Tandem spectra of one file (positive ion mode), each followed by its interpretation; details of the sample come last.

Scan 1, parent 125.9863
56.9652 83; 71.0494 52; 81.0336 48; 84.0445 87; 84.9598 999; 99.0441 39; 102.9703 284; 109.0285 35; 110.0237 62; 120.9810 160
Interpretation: Probably not a sample metabolite as such: calcium adduct ion, CaC3H4NO2+. Estimated probability 0.65. Elutes at 213 s.

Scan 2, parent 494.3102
81.0700 472 [C6H9+]; 95.0856 399 [C7H11+]; 126.0220 503; 182.0815 449 [C9H12NO3+]; 245.1531 503 [C16H21O2+]; 287.1638 674 [C18H23O3+]; 304.1896 499 [C18H26NO3+]; 312.1949 999; 330.2057 560 [C20H28NO3+]; 376.2123 593 [C21H30NO5+]
Interpretation: Ion formula probably C27H44NO7+. Estimated probability 0.73. Elutes at 220 s.

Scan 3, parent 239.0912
81.0708 54 [C6H9+]; 91.0542 99 [C7H7+ benzyl/tropylium]; 95.0865 57 [C7H11+]; 119.0493 290 [C8H7O+]; 147.0442 331 [C9H7O2+ coumaroyl acylium]; 175.0391 830 [C10H7O3+ (loss of C2H8O2)]; 176.0423 124; 192.0449 55; 207.0654 999 [C11H11O4+ (loss of CH4O)]; 208.0689 167
Interpretation: [M+H]+ of C12H14O5, probably Methyl sinapate, COC(=O)C=Cc1cc(OC)c(O)c(OC)c1. Likely class: Cinnamic acids and derivatives. Estimated probability 0.74. Elutes at 212 s.
Candidates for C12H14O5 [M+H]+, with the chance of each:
Methyl sinapate, COC(=O)C=Cc1cc(OC)c(O)c(OC)c1: 0.74
methyl 5-hydroxy-4-methoxy-2-(1-methoxyethenyl)benzoate, C=C(OC)c1cc(OC)c(O)cc1C(=O)OC: 0.07
none of these: 0.19

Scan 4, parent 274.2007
81.0700 334 [C6H9+]; 105.0700 327 [C8H9+]; 119.0857 315 [C9H11+]; 123.0445 357 [C7H7O2+]; 133.1013 360 [C10H13+]; 147.0441 389; 147.1169 480 [C11H15+]; 165.0548 426; 189.0547 999; 229.1467 642
Interpretation: Ion formula probably C14H28NO4+. A better scan would help confirm this. Estimated probability 0.76. Elutes at 215 s.

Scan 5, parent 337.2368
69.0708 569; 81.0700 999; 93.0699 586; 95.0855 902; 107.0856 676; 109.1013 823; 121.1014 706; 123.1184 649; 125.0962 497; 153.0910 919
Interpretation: Small ions: 109.1013 C8H13+, 107.0856 C8H11+, 95.0855 C7H11+, 93.0699 C7H9+, 81.0700 C6H9+, 69.0708 C5H9+. Formula: undetermined. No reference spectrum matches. Elutes at 223 s.

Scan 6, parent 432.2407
81.0699 515 [C6H9+]; 95.0855 419 [C7H11+]; 99.0804 384 [C6H11O+]; 107.0855 323 [C8H11+]; 109.1012 333 [C8H13+]; 146.0271 778 [C5H8NO2S+]; 242.1204 315 [C12H20NO2S+]; 293.2103 999 [C18H29O3+]; 300.1258 554 [C14H22NO4S+]; 414.2305 646 [C21H36NO5S+ (loss of H2O)]
Interpretation: Ion formula probably C21H38NO6S+. A better scan would help confirm this. Estimated probability 0.79. Elutes at 218 s.

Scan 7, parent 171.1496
55.0547 183 [C4H7+]; 69.0702 248 [C5H9+]; 72.0446 626 [C3H6NO+ (loss of C6H13N)]; 81.0701 186 [C6H9+ (loss of C3H10N2O)]; 83.0856 257 [C6H11+ (loss of C3H8N2O)]; 89.0710 973 [C3H9N2O+ (loss of C6H10)]; 97.1011 172 [C7H13+ (loss of C2H6N2O)]; 122.0194 243; 150.0143 423; 171.1492 999 [C9H19N2O+ (precursor)]
Interpretation: Tentatively 3-Cyclohexyl-1,1-dimethylurea, CN(C)C(=O)NC1CCCCC1 (C9H18N2O, [M+H]+). Estimated probability 0.60. Elutes at 223 s.
Candidates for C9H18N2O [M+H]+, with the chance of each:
3-Cyclohexyl-1,1-dimethylurea, CN(C)C(=O)NC1CCCCC1: 0.60
none of these: 0.40

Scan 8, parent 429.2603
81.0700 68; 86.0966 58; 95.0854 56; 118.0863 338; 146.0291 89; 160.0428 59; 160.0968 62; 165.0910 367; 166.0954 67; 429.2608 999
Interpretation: Small ions: 118.0863 C5H12NO2+, 95.0854 C7H11+, 86.0966 C5H12N+, 81.0700 C6H9+. Commonly read as 86.0966 (leucine or isoleucine immonium), though other structures fit. Formula: undetermined. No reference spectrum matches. Elutes at 221 s.

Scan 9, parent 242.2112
95.0854 31; 105.0699 56 [C8H9+]; 107.0492 260 [C7H7O+]; 123.0441 438; 124.0476 27; 133.0649 438; 134.0685 34; 182.1905 999 [C12H24N+ (loss of C2H4O2)]; 183.1940 154; 242.2113 840 [C14H28NO2+ (precursor)]
Interpretation: Likely formula C14H27NO2 ([M+H]+, ion C14H28NO2+). Estimated probability 0.86. Elutes at 221 s.

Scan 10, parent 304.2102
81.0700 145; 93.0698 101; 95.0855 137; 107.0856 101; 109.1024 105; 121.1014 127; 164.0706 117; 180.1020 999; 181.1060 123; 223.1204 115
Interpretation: Ion formula probably C15H30NO5+. This ion alone may not settle the call. Elutes at 221 s.

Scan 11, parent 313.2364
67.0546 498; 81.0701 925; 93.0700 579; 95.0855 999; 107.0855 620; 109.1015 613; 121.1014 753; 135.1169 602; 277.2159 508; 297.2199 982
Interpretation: Losses from the precursor: 2 H2O to 277.2159. Small ions: 135.1169 C10H15+, 109.1015 C8H13+, 107.0855 C8H11+, 95.0855 C7H11+, 93.0700 C7H9+, 81.0701 C6H9+, 67.0546 C5H7+. Formula: undetermined. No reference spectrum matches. Elutes at 213 s.

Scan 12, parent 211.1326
81.0700 250 [C6H9+]; 93.0699 162 [C7H9+]; 95.0855 178 [C7H11+]; 105.0699 600 [C8H9+]; 107.0856 591 [C8H11+]; 121.1013 167; 147.1169 864 [C11H15+ (loss of CH2O2 + H2O)]; 148.1206 120; 165.1274 999 [C11H17O+ (loss of CH2O2)]; 166.1312 138
Interpretation: Likely formula C12H18O3 ([M+H]+, ion C12H19O3+). Estimated probability 0.76. Elutes at 226 s.

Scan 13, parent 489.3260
95.0855 398 [C7H11+]; 107.0855 293 [C8H11+]; 119.0857 420 [C9H11+]; 133.1013 425 [C10H13+]; 145.1013 418 [C11H13+]; 147.1169 308 [C11H15+]; 159.1168 651 [C12H15+]; 161.1324 999 [C12H17+]; 173.1326 714 [C13H17+]; 187.1482 339 [C14H19+]
Interpretation: Likely formula C29H44O6 ([M+H]+, ion C29H45O6+). Estimated probability 0.82. Elutes at 219 s.
Candidates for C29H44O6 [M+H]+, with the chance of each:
CC1(C)CCC2(C(=O)O)CCC3=C(CCC4C3(C)CCC3C4(C)CC(O)C(O)C3(C)C(=O)O)C2C1: 0.29
none of these: 0.71

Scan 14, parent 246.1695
81.0701 67 [C6H9+]; 123.1170 57 [C9H15+]; 124.0870 51; 147.1169 326 [C11H15+ (loss of CH9NO4)]; 148.1203 49; 157.1012 47 [C12H13+ (loss of H11NO4)]; 165.1274 185 [C11H17O+ (loss of CH7NO3)]; 175.1120 61 [C12H15O+ (loss of H9NO3)]; 229.1433 999 [C12H21O4+ (loss of NH3)]; 230.1467 178
Interpretation: Probably FA 12:2;O2, C12H20O4, as [M+NH4]+. Estimated probability 0.70. Elutes at 215 s.

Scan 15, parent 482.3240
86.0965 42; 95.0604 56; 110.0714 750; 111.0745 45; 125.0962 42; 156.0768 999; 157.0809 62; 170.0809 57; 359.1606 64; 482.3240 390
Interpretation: Small ions: 95.0604 C5H7N2+. Tentative formulas, best first: C25H44N3O6+ (score 0.19, explains 87%). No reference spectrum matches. Elutes at 210 s.

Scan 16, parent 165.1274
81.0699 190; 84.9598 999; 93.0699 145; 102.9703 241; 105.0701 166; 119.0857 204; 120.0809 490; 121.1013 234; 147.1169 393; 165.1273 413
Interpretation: Losses from the precursor: H2O to 147.1169, C2H6O to 119.0857. Small ions: 147.1169 C11H15+, 120.0809 C8H10N+, 119.0857 C9H11+, 105.0701 C8H9+, 93.0699 C7H9+, 81.0699 C6H9+. Commonly read as 120.0809 (phenylalanine immonium), though other structures fit. Formula: undetermined. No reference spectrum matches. Elutes at 214 s.

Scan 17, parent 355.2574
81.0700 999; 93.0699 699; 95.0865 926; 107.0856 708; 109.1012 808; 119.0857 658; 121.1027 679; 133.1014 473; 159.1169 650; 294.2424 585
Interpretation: Small ions: 133.1014 C10H13+, 119.0857 C9H11+, 109.1012 C8H13+, 107.0856 C8H11+, 95.0865 C7H11+, 93.0699 C7H9+, 81.0700 C6H9+. Tentative formulas, best first: C19H35N2O4+ (score 0.16, explains 87%). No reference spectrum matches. Elutes at 216 s.

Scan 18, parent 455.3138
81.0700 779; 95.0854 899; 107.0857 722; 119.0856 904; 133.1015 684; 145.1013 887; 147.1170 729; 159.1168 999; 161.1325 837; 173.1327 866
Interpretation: Small ions: 173.1327 C13H17+, 161.1325 C12H17+, 159.1168 C12H15+, 147.1170 C11H15+, 145.1013 C11H13+, 133.1015 C10H13+, 119.0856 C9H11+, 107.0857 C8H11+, 95.0854 C7H11+, 81.0700 C6H9+. Tentative formulas, best first: C24H43N2O6+ (score 0.20, explains 96%). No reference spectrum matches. Elutes at 211 s.

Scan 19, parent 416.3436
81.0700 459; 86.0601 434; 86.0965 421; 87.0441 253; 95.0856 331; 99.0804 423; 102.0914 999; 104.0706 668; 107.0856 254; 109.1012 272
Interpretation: Small ions: 109.1012 C8H13+, 107.0856 C8H11+, 104.0706 C4H10NO2+, 95.0856 C7H11+, 87.0441 C4H7O2+, 86.0965 C5H12N+, 86.0601 C4H8NO+, 81.0700 C6H9+. Commonly read as 86.0965 (leucine or isoleucine immonium), though other structures fit. Formula: undetermined. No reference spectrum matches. Elutes at 210 s.

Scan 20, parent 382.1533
69.0702 51 [C5H9+ (*CC=C(C)C)]; 74.0715 208; 81.0700 54 [C6H9+]; 182.0498 672; 194.0497 313; 250.0876 52; 250.1117 999 [C11H16N5S+ (*n1cnc2c(NCC=C(C)C)nc(SC)nc21)]; 251.1148 172; 293.2160 65; 382.1541 419 [C16H24N5O4S+ (precursor)]
Interpretation: [M+H]+ of C16H23N5O4S, probably CSc1nc(NCC=C(C)C)c2ncn(C3OC(CO)C(O)C3O)c2n1. Estimated probability 0.72. Elutes at 225 s.
Candidates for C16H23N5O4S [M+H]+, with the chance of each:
CSc1nc(NCC=C(C)C)c2ncn(C3OC(CO)C(O)C3O)c2n1: 0.72
none of these: 0.28

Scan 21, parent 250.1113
69.0702 137 [C5H9+]; 134.0464 39; 182.0497 999 [C6H8N5S+ (loss of C5H8)]; 183.0530 79; 184.0454 24; 194.0497 149 [C7H8N5S+ (loss of C4H8)]; 204.1381 38; 250.1118 502 [C11H16N5S+ (precursor)]
Interpretation: Tentatively N-(3-methylbut-2-enyl)-2-methylsulfanyl-7H-purin-6-amine, CSc1nc(NCC=C(C)C)c2[nH]cnc2n1 (C11H15N5S, [M+H]+). Likely class: Imidazopyrimidines. Estimated probability 0.68. Elutes at 220 s.
Candidates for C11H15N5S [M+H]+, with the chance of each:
N-(3-methylbut-2-enyl)-2-methylsulfanyl-7H-purin-6-amine, CSc1nc(NCC=C(C)C)c2[nH]cnc2n1: 0.68
none of these: 0.32

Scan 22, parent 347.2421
81.0700 239 [C6H9+]; 95.0855 232 [C7H11+]; 109.1012 177 [C8H13+]; 121.1012 195; 133.1013 164 [C10H13+]; 257.1896 161 [C18H25O+ (loss of H10O5)]; 275.1998 726 [C18H27O2+ (loss of H8O4)]; 276.2032 194; 293.2103 999 [C18H29O3+ (loss of 3 H2O)]; 294.2134 247
Interpretation: Likely formula C18H34O6 ([M+H]+, ion C18H35O6+). Estimated probability 1.00. Elutes at 225 s.
Candidates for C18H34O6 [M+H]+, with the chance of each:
Phloionic acid, O=C(O)CCCCCCCC(O)C(O)CCCCCCCC(=O)O: 0.30
none of these: 0.70

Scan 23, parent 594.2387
86.0965 377 [C5H12N+]; 126.0221 999 [C2H8NO3S+]; 208.0642 382 [C7H14NO4S+]; 335.2364 874 [C24H31O+]; 344.1723 778; 345.1757 294; 353.2473 378 [C24H33O2+]; 460.2516 367; 478.2628 752; 479.2658 268
Interpretation: Likely formula C26H43NO10S2 ([M+H]+, ion C26H44NO10S2+). Estimated probability 0.71. Elutes at 211 s.

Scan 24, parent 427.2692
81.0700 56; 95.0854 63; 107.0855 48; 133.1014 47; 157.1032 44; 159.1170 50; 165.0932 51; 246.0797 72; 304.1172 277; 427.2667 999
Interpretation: Small ions: 159.1170 C12H15+, 133.1014 C10H13+, 107.0855 C8H11+, 81.0700 C6H9+. Formula: undetermined. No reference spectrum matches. Elutes at 225 s.

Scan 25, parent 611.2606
86.0964 133 [C5H12N+]; 126.0222 175 [C2H8NO3S+]; 180.1019 999 [C10H14NO2+]; 181.1055 128; 303.1694 353 [C17H23N2O3+]; 304.1729 106; 335.2361 218; 460.2516 88; 478.2618 245; 514.2849 103 [C26H44NO7S+ (loss of H3NO3S)]
Interpretation: Likely formula C26H43NO10S2 ([M+NH4]+, ion C26H47N2O10S2+). Likely class: Steroids and steroid derivatives. A better scan would help confirm this. Estimated probability 0.81. Elutes at 217 s.
Candidates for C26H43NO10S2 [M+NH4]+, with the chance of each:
Taurocholenate sulfate, CC(C=CC(=O)NCCS(=O)(=O)O)C1CCC2C3C(O)CC4CC(OS(=O)(=O)O)CCC4(C)C3CC(O)C12C: 0.08
CC(CCC(=O)NCCS(=O)(=O)O)C1CCC2C3C(OS(=O)(=O)O)CC4CC(=O)CCC4(C)C3CC(O)C12C (in silico): 0.06
CC(CCC(=O)NCCS(=O)(=O)O)C1CCC2C3C(O)CC4CC(=O)CCC4(C)C3CC(OS(=O)(=O)O)C12C (in silico): 0.04
none of these: 0.82

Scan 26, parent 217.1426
69.0702 486 [C5H9+]; 81.0699 323 [C6H9+]; 93.0708 252 [C7H9+]; 95.0855 334 [C7H11+]; 97.0648 360 [C6H9O+]; 107.0857 303 [C8H11+]; 135.1171 999 [C10H15+ (loss of CH6O4)]; 153.1274 620 [C10H17O+ (loss of CH2O2 + H2O)]; 200.1313 207; 217.1463 360
Interpretation: [M+H]+ of C11H20O4, probably Undecanedioic acid, O=C(O)CCCCCCCCCC(=O)O. Estimated probability 0.84. Elutes at 221 s.
Candidates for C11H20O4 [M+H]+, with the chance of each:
Undecanedioic acid, O=C(O)CCCCCCCCCC(=O)O: 0.84
none of these: 0.16

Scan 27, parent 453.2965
95.0856 295 [C7H11+]; 107.0856 254 [C8H11+]; 110.0714 999; 119.0857 272 [C9H11+]; 133.1014 294 [C10H13+]; 145.1013 317 [C11H13+]; 156.0768 569; 159.1168 286 [C12H15+]; 161.1347 287; 173.1351 326
Interpretation: Ion formula probably C29H41O4+. A better scan would help confirm this. Estimated probability 0.89. Elutes at 224 s.

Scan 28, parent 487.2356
119.0856 216 [C9H11+]; 145.1014 290 [C11H13+]; 147.1169 245 [C11H15+]; 161.1324 264 [C12H17+]; 243.1377 707 [C16H19O2+]; 307.2413 540 [C23H31+]; 335.2366 249; 353.2473 999; 354.2507 295; 371.2579 402
Interpretation: Likely formula C24H38O8S ([M+H]+, ion C24H39O8S+). Likely class: Steroids and steroid derivatives. Estimated probability 0.93. Elutes at 218 s.

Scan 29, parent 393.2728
70.0654 999 [C4H8N+]; 87.0917 473 [C4H11N2+]; 88.0757 166 [C4H10NO+]; 93.0699 156 [C7H9+]; 121.1012 183; 149.0234 167 [C8H5O3+]; 328.2268 147 [C21H30NO2+ (loss of CH7NO2)]; 357.2527 310 [C22H33N2O2+ (loss of 2 H2O)]; 375.2635 459 [C22H35N2O3+ (loss of H2O)]; 393.2767 139 [C22H37N2O4+ (precursor)]
Interpretation: Likely formula C22H36N2O4 ([M+H]+, ion C22H37N2O4+). Estimated probability 0.82. Elutes at 217 s.

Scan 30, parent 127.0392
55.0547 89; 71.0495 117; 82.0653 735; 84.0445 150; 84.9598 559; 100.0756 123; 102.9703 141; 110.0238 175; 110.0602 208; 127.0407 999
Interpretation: Small ions: 55.0547 C4H7+. Formula: undetermined. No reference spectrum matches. Elutes at 211 s.

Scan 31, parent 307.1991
81.0700 78 [C6H9+]; 95.0856 83 [C7H11+]; 109.1013 76 [C8H13+]; 122.0965 313 [C8H12N+]; 126.0914 78 [C7H12NO+]; 164.1071 110 [C10H14NO+]; 182.1178 999 [C10H16NO2+]; 183.1213 126; 193.0498 97; 247.1802 171 [C15H23N2O+ (loss of C2H4O2)]
Interpretation: Ion formula probably C17H27N2O3+. A better scan would help confirm this. Estimated probability 0.71. Elutes at 216 s.

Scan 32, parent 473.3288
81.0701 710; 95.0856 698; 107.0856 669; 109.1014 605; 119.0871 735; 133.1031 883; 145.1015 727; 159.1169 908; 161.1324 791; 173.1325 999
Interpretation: Small ions: 159.1169 C12H15+, 145.1015 C11H13+, 109.1014 C8H13+, 107.0856 C8H11+, 95.0856 C7H11+, 81.0701 C6H9+. Formula: undetermined. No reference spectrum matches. Elutes at 212 s.

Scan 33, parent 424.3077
95.0855 171 [C7H11+]; 159.1189 169; 213.1638 190 [C16H21+]; 325.2517 166 [C23H33O+ (loss of CH9NO4)]; 335.2365 167 [C24H31O+ (loss of H11NO4)]; 353.2472 719 [C24H33O2+ (loss of H9NO3)]; 354.2503 210; 371.2579 999 [C24H35O3+ (loss of 2 H2O + NH3)]; 372.2610 290; 389.2687 460 [C24H37O4+ (loss of H2O + NH3)]
Interpretation: [M+NH4]+ of C24H38O5; probably 3-alpha-7-beta-12-keto, CC(CCC(=O)O)C1CCC2C3C(O)CC4CC(O)CCC4(C)C3CC(=O)C12C or a near isomer. Likely class: Steroids and steroid derivatives. Estimated probability 0.85. Elutes at 221 s.
Candidates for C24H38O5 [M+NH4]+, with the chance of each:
3-alpha-7-beta-12-keto, CC(CCC(=O)O)C1CCC2C3C(O)CC4CC(O)CCC4(C)C3CC(=O)C12C: 0.47
CC(CCC(=O)O)C1CCC2C3C(=O)C(O)C4CC(O)CCC4(C)C3CCC12C: 0.05
3alpha,12beta-Dihydroxy-11-oxo-5beta-cholan-24-oic Acid, CC(CCC(=O)O)C1CCC2C3CCC4CC(O)CCC4(C)C3C(=O)C(O)C12C: 0.04
CC(CCC(=O)O)C1CCC2C3OC(=O)CC4CC(O)CCC4(C)C3CCC12C: 0.03
CC(CCC(=O)O)C1CC(=O)C2C3CCC4CC(O)CCC4(C)C3CC(O)C12C: 0.03
none of these: 0.38

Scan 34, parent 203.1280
55.0547 178 [C4H7+]; 67.0546 85 [C5H7+]; 83.0856 225 [C6H11+]; 97.1012 812 [C7H13+]; 107.0855 265 [C8H11+ (loss of C2H8O4)]; 125.0962 999 [C8H13O+ (loss of C2H6O3)]; 126.0996 99; 135.0806 190 [C9H11O+ (loss of CH8O3)]; 153.0910 139 [C9H13O2+ (loss of CH6O2)]; 203.1279 230 [C10H19O4+ (precursor)]
Interpretation: Tentatively COC(=O)CCCCCCCC(=O)O (C10H18O4, [M+H]+). Estimated probability 0.66. Elutes at 219 s.
Candidates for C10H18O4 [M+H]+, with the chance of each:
COC(=O)CCCCCCCC(=O)O: 0.66
Sebacic acid, O=C(O)CCCCCCCCC(=O)O: 0.09
none of these: 0.25

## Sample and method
Source: Mus musculus
Instrument: Q-Exactive
Preparation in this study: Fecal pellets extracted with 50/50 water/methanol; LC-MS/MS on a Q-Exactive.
Genotype: LDLR knockout
Time: collection 1
Extract: 50/50 water/methanol
Latitude and longitude as deposited: 32.84 N, 117.26 W
Setting: In chamber
Cage: 6
Dose: 6 weeks
Medium: high-fat diet
Treatment: intermittent hypoxia (IHH)
Material: feces
Study: Mouse Fecal Metabolites
Tags: Mouse, Fecal, Feces
